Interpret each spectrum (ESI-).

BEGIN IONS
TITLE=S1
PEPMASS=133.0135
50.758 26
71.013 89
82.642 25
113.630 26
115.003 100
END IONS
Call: Ion formula C4H5O5-; adduct and structure open. Estimated probability 0.92. It comes off at 3.1 min. CE 57.
Fragment ions: m/z 115.003 C4H3O4-; m/z 71.013 C3H3O2-

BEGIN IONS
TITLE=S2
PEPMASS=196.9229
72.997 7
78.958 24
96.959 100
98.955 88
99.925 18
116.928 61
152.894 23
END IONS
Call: Likely inorganic or metal-containing ion. Estimated probability 0.80. It comes off at 3.1 min. CE 57.

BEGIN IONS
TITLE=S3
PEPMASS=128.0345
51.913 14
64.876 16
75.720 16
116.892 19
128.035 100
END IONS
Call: Tentative composition C5H6NO3-. This scan alone may not settle the call. It comes off at 3.1 min. CE 57.

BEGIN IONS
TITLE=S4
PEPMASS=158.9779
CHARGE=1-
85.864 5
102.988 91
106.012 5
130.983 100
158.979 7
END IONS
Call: Probably not a sample metabolite as such: magnesium adduct ion, MgC3H3O6-. This scan alone may not settle the call. Estimated probability 0.84. It comes off at 3.1 min. CE 57.

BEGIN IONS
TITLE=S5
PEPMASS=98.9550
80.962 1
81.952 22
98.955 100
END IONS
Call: Likely inorganic or metal-containing ion. This scan alone may not settle the call. Estimated probability 0.78. It comes off at 3.1 min. CE 57.

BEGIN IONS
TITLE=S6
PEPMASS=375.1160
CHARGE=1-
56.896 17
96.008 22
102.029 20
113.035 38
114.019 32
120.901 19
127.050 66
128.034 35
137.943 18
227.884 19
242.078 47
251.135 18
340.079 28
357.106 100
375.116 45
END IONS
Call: Likely Asp-Glu-Asn, NC(=O)CC(NC(=O)C(CCC(=O)O)NC(=O)C(N)CC(=O)O)C(=O)O or a close isomer (C13H20N4O9, [M-H]-). Estimated probability 0.72. It comes off at 3.0 min. CE 57.
Structure candidates for C13H20N4O9 [M-H]-, most likely first: Asp-Glu-Asn, NC(=O)CC(NC(=O)C(CCC(=O)O)NC(=O)C(N)CC(=O)O)C(=O)O (0.72); other (0.28)
Fragment ions: m/z 375.116 C13H19N4O9- precursor; m/z 357.106 C13H17N4O8-; m/z 340.079 C13H14N3O8-; m/z 128.034 C5H6NO3-; m/z 127.050 C5H7N2O2-; m/z 114.019 C4H4NO3-; m/z 113.035 C4H5N2O2-; m/z 96.008 C4H2NO2-

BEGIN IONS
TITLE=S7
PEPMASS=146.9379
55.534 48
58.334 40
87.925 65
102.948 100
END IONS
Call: Probably not a sample metabolite as such: iron adduct ion, FeC2H3O4-. Estimated probability 0.96. It comes off at 3.1 min. CE 57.

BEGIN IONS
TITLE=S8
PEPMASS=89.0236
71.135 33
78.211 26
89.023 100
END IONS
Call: Ion formula C3H5O3-; adduct and structure open. May be an in-source fragment. It comes off at 3.0 min. CE 57.

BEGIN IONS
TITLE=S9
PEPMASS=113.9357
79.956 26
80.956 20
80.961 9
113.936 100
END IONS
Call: Likely inorganic or metal-containing ion. This scan alone may not settle the call. Estimated probability 0.78. It comes off at 3.1 min. CE 57.

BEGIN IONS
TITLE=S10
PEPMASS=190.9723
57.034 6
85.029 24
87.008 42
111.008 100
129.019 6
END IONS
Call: No formula scored well. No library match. The spectrum may be mixed. It comes off at 3.1 min. CE 57.

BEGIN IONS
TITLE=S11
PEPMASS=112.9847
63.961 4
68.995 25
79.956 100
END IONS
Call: Tentative composition C2F3O2-. This scan alone may not settle the call. The spectrum may be mixed. It comes off at 3.1 min. CE 57.

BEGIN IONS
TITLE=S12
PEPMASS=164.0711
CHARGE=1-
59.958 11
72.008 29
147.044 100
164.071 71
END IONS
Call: Ion C9H10NO2-, likely [M-H]- of C9H11NO2; structure open. Estimated probability 0.83. It comes off at 3.1 min. CE 57.
Structure candidates for C9H11NO2 [M-H]-, most likely first: Phenylalanine, NC(Cc1ccccc1)C(=O)O (0.30); other (0.70)
Fragment ions: m/z 164.071 C9H10NO2- precursor; m/z 147.044 C9H7O2-; m/z 72.008 C2H2NO2-

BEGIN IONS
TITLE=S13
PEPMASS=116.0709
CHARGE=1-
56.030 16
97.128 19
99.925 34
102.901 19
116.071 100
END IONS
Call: Tentative composition C5H10NO2-. It comes off at 3.1 min. CE 57.

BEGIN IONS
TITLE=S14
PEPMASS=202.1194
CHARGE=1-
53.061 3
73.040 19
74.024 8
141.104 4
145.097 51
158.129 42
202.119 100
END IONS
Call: Likely GK dipeptide, NCCCCC(NC(=O)CN)C(=O)O or a close isomer (C8H17N3O3, [M-H]-). Class: Carboxylic acids and derivatives. Estimated probability 0.72. It comes off at 3.0 min. CE 57.
Structure candidates for C8H17N3O3 [M-H]-, most likely first: GK dipeptide, NCCCCC(NC(=O)CN)C(=O)O (0.72); N(6)-glycyl-lysine, NCC(=O)NCCCCC(N)C(=O)O (0.03); other (0.25)
Fragment ions: m/z 202.119 C8H16N3O3- precursor; m/z 158.129 C7H16N3O-; m/z 145.097 C6H13N2O2-; m/z 141.104 C7H13N2O-; m/z 74.024 C2H4NO2-; m/z 73.040 C2H5N2O-

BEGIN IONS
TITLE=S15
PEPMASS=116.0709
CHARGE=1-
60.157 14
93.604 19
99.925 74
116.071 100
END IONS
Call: Tentative composition C5H10NO2-. This scan alone may not settle the call. It comes off at 3.0 min. CE 57.

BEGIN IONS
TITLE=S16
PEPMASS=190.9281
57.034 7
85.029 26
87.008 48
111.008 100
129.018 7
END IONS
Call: Likely inorganic or metal-containing ion. This scan alone may not settle the call. Estimated probability 0.78. The spectrum may be mixed. It comes off at 3.1 min. CE 57.

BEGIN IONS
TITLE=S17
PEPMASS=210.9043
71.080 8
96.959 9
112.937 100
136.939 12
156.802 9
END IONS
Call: Likely inorganic or metal-containing ion. Estimated probability 0.80. It comes off at 3.1 min. CE 57.

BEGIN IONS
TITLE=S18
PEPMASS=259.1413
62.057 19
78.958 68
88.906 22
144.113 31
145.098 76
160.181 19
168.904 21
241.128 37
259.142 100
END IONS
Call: Neutral losses: H2O to 241.128. No formula scored well. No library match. It comes off at 3.0 min. CE 57.

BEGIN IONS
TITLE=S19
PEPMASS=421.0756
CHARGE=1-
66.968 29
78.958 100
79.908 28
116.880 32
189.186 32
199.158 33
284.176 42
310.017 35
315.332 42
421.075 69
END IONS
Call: Ion formula C12H22O14P-; adduct and structure open. This scan alone may not settle the call. Much of the strong signal is not assigned to this ion. It comes off at 3.1 min. CE 57.

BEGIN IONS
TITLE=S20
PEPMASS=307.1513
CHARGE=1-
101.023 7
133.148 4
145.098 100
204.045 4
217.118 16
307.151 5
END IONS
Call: [M-H]- of C12H24N2O7, probably fructosyl-lysine, NC(CCCCNCC(=O)C(O)C(O)C(O)CO)C(=O)O. Estimated probability 0.85. It comes off at 3.0 min. CE 57.
Structure candidates for C12H24N2O7 [M-H]-, most likely first: fructosyl-lysine, NC(CCCCNCC(=O)C(O)C(O)C(O)CO)C(=O)O (0.85); other (0.15)
Fragment ions: m/z 307.151 C12H23N2O7- precursor; m/z 217.118 C9H17N2O4- (*C(O)C(=O)CNCCCCC(N)C(=O)O); m/z 145.098 C6H13N2O2- (*NCCCCC(N)C(=O)O); m/z 101.023 C4H5O3-

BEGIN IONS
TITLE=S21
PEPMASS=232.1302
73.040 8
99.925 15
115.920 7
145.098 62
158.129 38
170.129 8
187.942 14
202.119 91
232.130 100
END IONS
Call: Tentatively Seryl-lysine, NCCCCC(NC(=O)C(N)CO)C(=O)O or a related isomer (C9H19N3O4, [M-H]-). Estimated probability 0.69. It comes off at 3.0 min. CE 57.
Structure candidates for C9H19N3O4 [M-H]-, most likely first: Seryl-lysine, NCCCCC(NC(=O)C(N)CO)C(=O)O (0.69); other (0.31)
Fragment ions: m/z 232.130 C9H18N3O4- precursor; m/z 202.119 C8H16N3O3-; m/z 170.129 C8H16N3O-; m/z 158.129 C7H16N3O-; m/z 145.098 C6H13N2O2-; m/z 73.040 C2H5N2O-

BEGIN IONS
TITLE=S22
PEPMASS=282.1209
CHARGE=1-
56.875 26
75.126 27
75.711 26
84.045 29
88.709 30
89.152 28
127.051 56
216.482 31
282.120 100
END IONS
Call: Tentative composition C11H16N5O4-. This scan alone may not settle the call. It comes off at 3.0 min. CE 57.

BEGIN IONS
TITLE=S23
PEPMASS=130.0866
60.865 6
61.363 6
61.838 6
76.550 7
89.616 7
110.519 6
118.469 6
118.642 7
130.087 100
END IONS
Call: Tentative composition C6H12NO2-. This scan alone may not settle the call. It comes off at 3.0 min. CE 57.

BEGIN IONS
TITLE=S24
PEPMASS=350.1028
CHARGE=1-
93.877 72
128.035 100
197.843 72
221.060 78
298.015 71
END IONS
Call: Tentative composition C20H16NO5-. This scan alone may not settle the call. Much of the strong signal is not assigned to this ion. It comes off at 3.1 min. CE 57.

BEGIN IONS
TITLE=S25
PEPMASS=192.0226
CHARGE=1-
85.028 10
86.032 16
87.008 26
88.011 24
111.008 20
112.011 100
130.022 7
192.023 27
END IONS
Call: Ion formula C6H7O7-; adduct and structure open. What was isolated is the M+1 isotope of that ion. It comes off at 3.1 min. CE 57.

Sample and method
MS platform: Thermo Q Exactive HF hybrid Orbitrap
Study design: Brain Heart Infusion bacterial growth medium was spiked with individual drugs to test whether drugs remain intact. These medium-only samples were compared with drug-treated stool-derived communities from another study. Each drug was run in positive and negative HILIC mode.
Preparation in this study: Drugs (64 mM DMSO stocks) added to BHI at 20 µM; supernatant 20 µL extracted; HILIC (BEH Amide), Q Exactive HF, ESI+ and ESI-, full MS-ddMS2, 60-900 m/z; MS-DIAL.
Sample metadata: dose: 20 µM; material: bacterial growth medium; medium: Brain Heart Infusion; run type: medium control
Study: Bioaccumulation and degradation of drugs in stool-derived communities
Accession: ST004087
